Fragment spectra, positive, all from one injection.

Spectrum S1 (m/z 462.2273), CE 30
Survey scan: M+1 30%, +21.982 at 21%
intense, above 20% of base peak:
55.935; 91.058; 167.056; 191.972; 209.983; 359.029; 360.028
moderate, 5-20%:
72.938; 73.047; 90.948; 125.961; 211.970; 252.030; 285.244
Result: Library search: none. No confident formula. RT = 13.6 min

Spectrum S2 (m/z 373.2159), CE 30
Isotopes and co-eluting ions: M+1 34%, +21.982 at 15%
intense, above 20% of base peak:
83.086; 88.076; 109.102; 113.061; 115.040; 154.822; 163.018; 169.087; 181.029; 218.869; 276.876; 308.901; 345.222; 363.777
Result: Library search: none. Tentative formulas, best first: C18H33N2O4S+ (55% of fragment height). Losses from the precursor: CO to 345.222. RT = 13.7 min

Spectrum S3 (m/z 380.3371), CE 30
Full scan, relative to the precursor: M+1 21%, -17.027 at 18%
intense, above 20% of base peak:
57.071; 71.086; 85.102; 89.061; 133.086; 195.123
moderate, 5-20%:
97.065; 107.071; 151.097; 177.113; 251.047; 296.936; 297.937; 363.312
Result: Likely 3,6,9,12-Tetraoxatetracosan-1-ol, CCCCCCCCCCCCOCCOCCOCCOCCO or a close isomer (C20H42O5, [M+NH4]+). (p = 0.78). RT = 13.5 min.
Ranked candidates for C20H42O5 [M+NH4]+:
  0.78 3,6,9,12-Tetraoxatetracosan-1-ol, CCCCCCCCCCCCOCCOCCOCCOCCO
  0.05 2-[2-[2-[2-(5-methylundecoxy)ethoxy]ethoxy]ethoxy]ethanol, CCCCCCC(C)CCCCOCCOCCOCCOCCO
  0.17 other
Fragment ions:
  57.071: C4H9+
  71.086: C5H11+
  85.102: C6H13+
  97.065: C6H9O+
  107.071: C4H11O3+
  151.097: C6H15O4+
  195.123: C8H19O5+ (loss of C12H27N)
  363.312: C20H43O5+ (loss of NH3)

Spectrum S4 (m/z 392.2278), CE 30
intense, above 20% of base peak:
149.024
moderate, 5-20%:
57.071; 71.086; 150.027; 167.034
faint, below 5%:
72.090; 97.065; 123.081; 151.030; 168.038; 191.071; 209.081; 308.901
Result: Ion formula probably C18H34NO8+. The call may need more than this one scan. (p = 0.67) The spectrum may be mixed. RT = 13.6 min.
Fragment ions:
  57.071: C4H9+
  71.086: C5H11+
  149.024: C8H5O3+
  167.034: C8H7O4+

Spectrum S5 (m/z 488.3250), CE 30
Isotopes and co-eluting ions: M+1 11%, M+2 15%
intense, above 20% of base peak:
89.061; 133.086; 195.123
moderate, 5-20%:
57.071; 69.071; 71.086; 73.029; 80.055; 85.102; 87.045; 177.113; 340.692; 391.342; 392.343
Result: [M+NH4]+ of C22H46O8S; a weak lead is CCCCCCCCCCCCCCOCCOCCOCCOCCOS(=O)(=O)O or something close to it. (p = 0.61). RT = 13.4 min.
Ranked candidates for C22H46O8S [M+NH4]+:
  0.61 CCCCCCCCCCCCCCOCCOCCOCCOCCOS(=O)(=O)O
  0.39 other
Fragment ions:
  57.071: C4H9+
  69.071: C5H9+
  71.086: C5H11+
  73.029: C3H5O2+
  85.102: C6H13+
  87.045: C4H7O2+
  89.061: C4H9O2+
  133.086: C6H13O3+
  177.113: C8H17O4+
  195.123: C8H19O5+
  391.342: C22H47O5+ (loss of H3NO3S)

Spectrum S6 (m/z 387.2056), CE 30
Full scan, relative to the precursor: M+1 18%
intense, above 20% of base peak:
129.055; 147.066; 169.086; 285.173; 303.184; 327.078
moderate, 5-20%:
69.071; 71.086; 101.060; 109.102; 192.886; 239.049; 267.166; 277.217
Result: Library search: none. No confident formula. RT = 13.6 min

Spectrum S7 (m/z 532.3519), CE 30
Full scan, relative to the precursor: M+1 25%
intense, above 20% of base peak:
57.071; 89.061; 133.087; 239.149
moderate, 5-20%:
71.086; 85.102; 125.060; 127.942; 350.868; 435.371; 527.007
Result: [M+NH4]+ of C24H50O9S; a weak lead is CCCCCCCCCCCCCCOCCOCCOCCOCCOCCOS(=O)(=O)O or something close to it. (p = 0.67). RT = 13.5 min.
Ranked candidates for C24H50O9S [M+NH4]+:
  0.67 CCCCCCCCCCCCCCOCCOCCOCCOCCOCCOS(=O)(=O)O
  0.33 other
Fragment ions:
  57.071: C4H9+
  71.086: C5H11+
  85.102: C6H13+
  89.061: C4H9O2+
  125.060: C7H9O2+
  133.087: C6H13O3+
  239.149: C10H23O6+

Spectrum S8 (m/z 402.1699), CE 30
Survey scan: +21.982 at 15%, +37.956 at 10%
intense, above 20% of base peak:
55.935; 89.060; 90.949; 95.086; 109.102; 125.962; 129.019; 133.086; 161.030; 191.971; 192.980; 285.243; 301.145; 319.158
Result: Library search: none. No confident formula. RT = 13.6 min

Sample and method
Species named by the depositors: Reticulitermes speratus
MS platform: Q Exactive
Sample: organism: Reticulitermes speratus; tissue: Queen food; isolate: QF_MT552
